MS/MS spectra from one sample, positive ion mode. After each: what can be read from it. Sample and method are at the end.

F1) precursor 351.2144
351.213 <10000> C18H32NaO5+ (precursor), 233.154 <8440> C15H21O2+, 319.227 <5312>, 301.216 <5189>, 333.242 <3654>, 215.144 <2262> C15H19O+, 95.086 <1524> C7H11+, 273.221 <1411>, 109.101 <1233> C8H13+, 283.206 <1216>, 259.205 <1203> C18H27O+ (loss of H5NaO4), 173.132 <1181> C13H17+, 119.086 <1068> C9H11+, 259.170 <1014> C17H23O2+ (loss of CH9NaO3), 99.044 <969> C5H7O2+, 107.086 <967> C8H11+, 159.080 <965> C11H11O+, 81.070 <903> C6H9+, 135.117 <898> C10H15+, 133.101 <882> C10H13+, 173.096 <766> C12H13O+, 145.101 <700> C11H13+, 165.091 <696> C10H13O2+, 121.065 <685> C8H9O+, 213.165 <666>, 123.117 <652> C9H15+, 121.101 <651> C9H13+, 165.128 <647> C11H17O+.
-> Likely formula C18H32O5 ([M+Na]+, ion C18H32NaO5+). Another ion of the same compound would help confirm this. It comes off at 10.6 min.

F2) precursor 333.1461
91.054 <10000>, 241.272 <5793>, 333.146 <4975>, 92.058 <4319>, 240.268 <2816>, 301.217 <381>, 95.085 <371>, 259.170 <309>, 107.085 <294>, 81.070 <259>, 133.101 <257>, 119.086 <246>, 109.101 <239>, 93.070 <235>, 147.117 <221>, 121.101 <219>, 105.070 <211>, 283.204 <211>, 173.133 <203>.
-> Tentative composition C17H26KO4+. Another ion of the same compound would help confirm this. It comes off at 10.6 min.

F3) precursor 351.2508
351.251 <10000> C19H36NaO4+ (precursor), 333.242 <1031>, 319.132 <956>, 301.216 <741>, 319.227 <445>, 109.102 <384> C8H13+, 273.222 <364> C19H29O+ (loss of H7NaO3), 259.205 <336>, 119.086 <331> C9H11+, 95.086 <277> C7H11+, 171.117 <267> C13H15+, 81.070 <264> C6H9+, 93.070 <233> C7H9+, 107.086 <227> C8H11+, 147.117 <214> C11H15+, 283.206 <211>, 173.133 <206> C13H17+, 121.101 <193> C9H13+, 123.117 <192> C9H15+, 133.101 <189> C10H13+, 159.117 <178> C12H15+, 135.117 <163> C10H15+, 255.211 <161> C19H27+ (loss of H9NaO4), 161.132 <152> C12H17+, 179.107 <143> C11H15O2+, 105.070 <142> C8H9+, 145.101 <136> C11H13+, 233.153 <127>.
-> Tentative composition C19H36NaO4+. This scan alone may not settle the call. It comes off at 10.5 min.

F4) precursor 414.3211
271.154 <10000> C14H23O5+, 121.065 <6880> C8H9O+, 89.060 <5259>, 165.091 <4431> C10H13O2+, 133.086 <2390>, 85.101 <2157> C6H13+, 209.117 <1298> C12H17O3+, 397.294 <869> C23H41O5+ (loss of NH3), 93.070 <801> C7H9+, 177.112 <621>, 147.080 <590> C10H11O+, 291.232 <574>, 247.206 <513>, 183.102 <412> C10H15O3+, 95.049 <284>, 227.128 <274>, 373.235 <203>, 139.075 <200>.
-> Likely formula C23H40O5 ([M+NH4]+, ion C23H44NO5+). It comes off at 10.7 min.
Candidates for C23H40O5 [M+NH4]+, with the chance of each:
- CCCCCCC(C)(C)c1ccc(OCCOCCOCCOCCO)cc1 0.30
- other 0.70

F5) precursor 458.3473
315.180 <10000> C16H27O6+, 89.060 <8838>, 121.065 <7783> C8H9O+, 133.086 <6655>, 165.091 <5605> C10H13O2+, 85.101 <2769> C6H13+, 291.232 <2457>, 441.321 <2357> C25H45O6+ (loss of NH3), 209.117 <2257> C12H17O3+, 247.206 <1930> C17H27O+, 177.112 <1087>, 147.080 <1000> C10H11O+, 93.070 <878> C7H9+, 227.128 <619> C12H19O4+, 271.153 <471> C14H23O5+, 87.044 <421> C4H7O2+, 95.086 <396>, 288.289 <390>, 149.096 <386>, 121.101 <345>, 163.112 <332>, 91.054 <319>, 135.080 <292>, 95.049 <291>, 335.259 <243>, 119.049 <221>, 119.085 <205>.
-> Tentatively CCCCCCCCCc1ccc(OCCOCCOCCOCCOCCO)cc1 or a related isomer (C25H44O6, [M+NH4]+). It comes off at 10.7 min.
Candidates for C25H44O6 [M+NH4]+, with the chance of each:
- CCCCCCC(C)(C)c1ccc(OCCOCCOCCOCCOCCO)cc1 0.28
- CCCCCCCCCc1ccc(OCCOCCOCCOCCOCCO)cc1 0.14
- other 0.58

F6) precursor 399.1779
199.073 <10000> C11H12NaO2+, 358.151 <8989>, 101.096 <3962> C6H13O+, 299.162 <3757> C17H24NaO3+, 83.086 <3044> C6H11+, 98.984 <1853>, 357.147 <1450>, 296.295 <1113>, 143.011 <1063> C7H4NaO2+, 81.070 <989> C6H9+, 381.311 <925>, 95.085 <700> C7H11+, 125.000 <629>, 109.101 <558> C8H13+, 129.054 <555> C6H9O3+, 127.112 <487> C8H15O+, 121.102 <460> C9H13+, 145.102 <457> C11H13+, 111.081 <412> C7H11O+, 147.064 <367>.
-> Tentative composition C21H28NaO6+. This scan alone may not settle the call. It comes off at 10.6 min.

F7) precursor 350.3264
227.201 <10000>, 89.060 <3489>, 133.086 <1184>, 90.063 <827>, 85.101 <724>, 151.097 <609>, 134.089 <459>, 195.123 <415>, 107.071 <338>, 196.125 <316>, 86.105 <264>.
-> Composition C19H44NO4+; not identified further. This scan alone may not settle the call. It comes off at 10.7 min.

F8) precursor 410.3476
89.060 <10000>, 133.086 <6436>, 239.149 <2920> C10H23O6+, 393.322 <2800> C21H45O6+ (loss of NH3), 85.101 <2590> C6H13+, 177.112 <1235>, 195.123 <890> C8H19O5+, 243.232 <540>, 151.096 <503> C6H15O4+, 107.070 <369>, 99.117 <330>, 97.101 <302>, 83.086 <267>, 117.091 <253>, 287.258 <243>, 155.180 <241>, 199.206 <211>.
-> Tentatively 2-[2-[2-[2-(2-undecoxyethoxy)ethoxy]ethoxy]ethoxy]ethanol, CCCCCCCCCCCOCCOCCOCCOCCOCCO or a related isomer (C21H44O6, [M+NH4]+). It comes off at 10.7 min.
Candidates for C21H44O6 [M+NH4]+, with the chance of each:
- 2-[2-[2-[2-(2-undecoxyethoxy)ethoxy]ethoxy]ethoxy]ethanol, CCCCCCCCCCCOCCOCCOCCOCCOCCO 0.66
- CC(C)CCCCCCCCOCCOCCOCCOCCOCCO 0.05
- other 0.29

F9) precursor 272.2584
272.259 <10000> C16H34NO2+ (precursor), 240.232 <3647> C15H30NO+ (loss of CH4O), 255.233 <3105> C16H31O2+ (loss of NH3), 254.247 <2283> C16H32NO+ (loss of H2O), 90.055 <2145> C3H8NO2+, 85.101 <1525> C6H13+, 95.086 <1516> C7H11+, 244.264 <1440> C15H34NO+ (loss of CO), 90.091 <1327> C4H12NO+, 230.248 <888> C14H32NO+ (loss of C2H2O), 81.070 <852> C6H9+, 91.054 <795> C7H7+, 109.101 <619> C8H13+, 255.158 <402>, 195.138 <398>, 83.086 <359> C6H11+.
-> A weak lead: NAE 14:0, C16H33NO2, [M+H]+. It comes off at 10.5 min.

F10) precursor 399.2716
399.272 <10000> C20H40NaO6+ (precursor), 199.073 <3008>, 101.096 <1248> C6H13O+, 358.150 <1040>, 83.086 <1003> C6H11+, 299.162 <876>, 95.086 <630> C7H11+, 331.263 <629>, 81.070 <600> C6H9+, 143.010 <502>, 109.101 <448> C8H13+, 98.984 <445>, 121.101 <414> C9H13+, 135.117 <411> C10H15+, 147.117 <380> C11H15+, 133.101 <374> C10H13+, 381.310 <349>, 97.101 <273> C7H13+, 360.703 <270>, 117.070 <261> C9H9+, 304.238 <253>, 129.054 <243> C6H9O3+, 101.060 <240> C5H9O2+, 304.771 <233>, 299.974 <230>, 145.102 <229>, 223.076 <227>, 107.085 <226> C8H11+.
-> Tentative composition C20H40NaO6+. Another ion of the same compound would help confirm this. It comes off at 10.7 min.

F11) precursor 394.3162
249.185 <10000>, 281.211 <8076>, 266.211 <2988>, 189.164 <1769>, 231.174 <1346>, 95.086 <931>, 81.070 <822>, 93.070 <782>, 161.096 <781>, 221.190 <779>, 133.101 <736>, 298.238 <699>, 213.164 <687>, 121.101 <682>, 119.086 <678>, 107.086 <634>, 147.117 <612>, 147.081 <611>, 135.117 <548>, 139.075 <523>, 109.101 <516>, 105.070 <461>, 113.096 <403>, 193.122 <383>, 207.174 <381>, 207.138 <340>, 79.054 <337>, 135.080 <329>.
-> Composition C20H44NO6+; not identified further. This scan alone may not settle the call. It comes off at 10.8 min.

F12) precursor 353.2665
353.266 <10000> C19H38NaO4+ (precursor), 295.319 <1259>, 81.070 <971> C6H9+, 80.948 <736>, 109.101 <691> C8H13+, 95.085 <677> C7H11+, 303.232 <579>, 90.977 <575>, 121.101 <491> C9H13+, 123.117 <480> C9H15+, 93.070 <428> C7H9+, 135.117 <400> C10H15+, 83.086 <398> C6H11+, 335.259 <362>, 107.085 <316> C8H11+, 123.080 <264> C8H11O+, 137.132 <250> C10H17+, 158.964 <243>, 317.245 <241>, 121.065 <239> C8H9O+, 187.148 <231> C14H19+, 294.315 <223>, 111.117 <222> C8H15+, 133.101 <216> C10H13+, 209.079 <206>, 321.242 <206>, 317.209 <205>, 285.219 <197>.
-> Tentative composition C19H38NaO4+. This scan alone may not settle the call. It comes off at 10.7 min.

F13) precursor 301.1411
301.142 <10000> C16H22NaO4+ (precursor), 241.159 <1071>, 269.153 <967>, 283.206 <507>, 227.144 <438> C16H19O+ (loss of H3NaO3), 95.086 <377> C7H11+, 223.149 <346>, 109.101 <338> C8H13+, 81.070 <331> C6H9+, 135.117 <305> C10H15+, 171.117 <273> C13H15+, 213.128 <271> C15H17O+ (loss of CH5NaO3), 121.101 <228> C9H13+, 157.102 <219> C12H13+, 119.085 <203> C9H11+, 205.196 <199>, 173.096 <197> C12H13O+, 143.086 <179> C11H11+, 107.085 <178> C8H11+, 283.170 <175>, 243.175 <172>, 199.149 <171> C15H19+, 93.070 <167> C7H9+, 79.055 <165> C6H7+, 113.060 <165> C6H9O2+, 209.133 <161> C16H17+ (loss of H5NaO4), 111.044 <156> C6H7O2+, 83.086 <154> C6H11+.
-> Likely formula C16H22O4 ([M+Na]+, ion C16H22NaO4+). It comes off at 10.6 min.

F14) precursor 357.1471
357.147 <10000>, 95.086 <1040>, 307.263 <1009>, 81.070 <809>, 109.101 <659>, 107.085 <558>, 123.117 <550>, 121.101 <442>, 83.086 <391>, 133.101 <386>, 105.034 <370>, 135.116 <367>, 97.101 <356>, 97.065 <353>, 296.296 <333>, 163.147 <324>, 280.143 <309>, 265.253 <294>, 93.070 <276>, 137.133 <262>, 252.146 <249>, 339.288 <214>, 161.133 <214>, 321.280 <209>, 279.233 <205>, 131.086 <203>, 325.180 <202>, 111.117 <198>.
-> Fragments with one fitting formula: 137.133 C10H17+, 133.101 C10H13+, 131.086 C10H11+, 123.117 C9H15+, 121.101 C9H13+, 111.117 C8H15+, 109.101 C8H13+, 107.085 C8H11+, 97.101 C7H13+, 97.065 C6H9O+, 95.086 C7H11+, 93.070 C7H9+, 83.086 C6H11+, 81.070 C6H9+. It comes off at 10.6 min.

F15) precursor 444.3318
315.180 <10000> C16H27O6+, 89.060 <7295>, 121.065 <6636> C8H9O+, 133.086 <5684>, 165.091 <4587> C10H13O2+, 427.306 <2820> C24H43O6+ (loss of NH3), 209.117 <2244> C12H17O3+, 277.216 <1887>, 233.190 <1725> C16H25O+, 199.073 <1279>, 147.081 <1100> C10H11O+, 299.162 <999>, 93.070 <877> C7H9+, 177.112 <753>, 399.250 <640>, 227.128 <462> C12H19O4+, 83.086 <403> C6H11+, 101.096 <390>, 87.044 <356>, 149.096 <349>, 271.155 <345>, 321.242 <278>, 163.111 <276>, 139.075 <263>, 91.054 <242>, 95.049 <225>, 107.070 <206>.
-> [M+NH4]+ of C24H42O6, probably CC(C)(C)CC(C)(C)c1ccc(OCCOCCOCCOCCOCCO)cc1. Class: Benzene and substituted derivatives. It comes off at 10.5 min.
Candidates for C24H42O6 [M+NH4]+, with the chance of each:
- CC(C)(C)CC(C)(C)c1ccc(OCCOCCOCCOCCOCCO)cc1 0.76
- other 0.24

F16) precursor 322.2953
89.060 <10000>, 151.096 <6216> C6H15O4+, 133.086 <2690>, 85.101 <2325> C6H13+, 305.269 <1763> C17H37O4+ (loss of NH3), 107.070 <1137> C4H11O3+, 165.112 <294>, 99.117 <249>, 97.101 <226>.
-> Tentatively 2-[2-(2-undecoxyethoxy)ethoxy]ethanol, CCCCCCCCCCCOCCOCCOCCO or a related isomer (C17H36O4, [M+NH4]+). Class: Organooxygen compounds. It comes off at 10.7 min.
Candidates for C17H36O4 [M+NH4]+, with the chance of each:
- 2-[2-(2-undecoxyethoxy)ethoxy]ethanol, CCCCCCCCCCCOCCOCCOCCO 0.69
- 2-[2-[2-(9-methyldecoxy)ethoxy]ethoxy]ethanol, CC(C)CCCCCCCCOCCOCCOCCO 0.07
- other 0.24

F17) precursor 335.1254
335.125 <10000> C19H20NaO4+ (precursor), 89.060 <2928>, 303.196 <2239>, 109.101 <2116> C8H13+, 95.086 <1736> C7H11+, 317.211 <1669>, 83.086 <1364> C6H11+, 81.070 <1278> C6H9+, 275.200 <1266>, 121.101 <1232> C9H13+, 107.085 <1161> C8H11+, 105.070 <1112> C8H9+, 85.101 <1058> C6H13+, 145.102 <1052> C11H13+, 133.086 <1047>, 119.086 <1040> C9H11+, 219.138 <1018>, 317.245 <894>, 97.101 <871> C7H13+, 187.148 <807>, 143.038 <778>, 185.132 <776> C14H17+, 147.117 <767> C11H15+, 173.132 <739> C13H17+, 91.054 <723> C7H7+, 261.182 <682>, 285.183 <648>, 143.085 <632> C11H11+.
-> [M+Na]+ of C19H20O4; probably Benzyl butyl phthalate, CCCCOC(=O)c1ccccc1C(=O)OCc1ccccc1 or a near isomer. Class: Benzene and substituted derivatives. Another ion of the same compound would help confirm this. It comes off at 10.6 min.

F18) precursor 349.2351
349.235 <10000> C19H34NaO4+ (precursor), 89.060 <4167>, 85.101 <2820> C6H13+, 151.097 <1570> C6H15O4+, 133.086 <1555>, 195.123 <463>, 209.138 <414>, 107.070 <334> C4H11O3+, 99.117 <217> C7H15+, 83.086 <153>, 177.112 <150>, 97.101 <141>, 141.164 <131>.
-> Tentative composition C19H34NaO4+. It comes off at 10.7 min.

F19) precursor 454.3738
89.060 <10000> C4H9O2+, 133.086 <5396> C6H13O3+, 85.101 <2365> C6H13+, 437.348 <1702> C23H49O7+ (loss of NH3), 177.112 <1505> C8H17O4+, 283.175 <1211> C12H27O7+, 243.232 <753> C15H31O2+, 239.149 <556> C10H23O6+, 99.117 <391>, 97.101 <363>, 287.258 <353>, 117.091 <328>, 107.071 <312>, 195.123 <304>, 83.086 <271>, 155.179 <236>.
-> Tentatively CCCCCCCCCCCOCCOCCOCCOCCOCCOCCO or a related isomer (C23H48O7, [M+NH4]+). It comes off at 10.7 min.
Candidates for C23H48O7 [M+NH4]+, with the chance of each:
- CCCCCCCCCCCOCCOCCOCCOCCOCCOCCO 0.66
- other 0.34

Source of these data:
Source given for the study: environmental samples
Instrument: Q Exactive
Material: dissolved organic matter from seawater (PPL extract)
Extract: solid phase extraction (PPL), methanol
Method: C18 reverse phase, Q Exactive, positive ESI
Dataset: Lab ETNP 2017 and 2018
Repository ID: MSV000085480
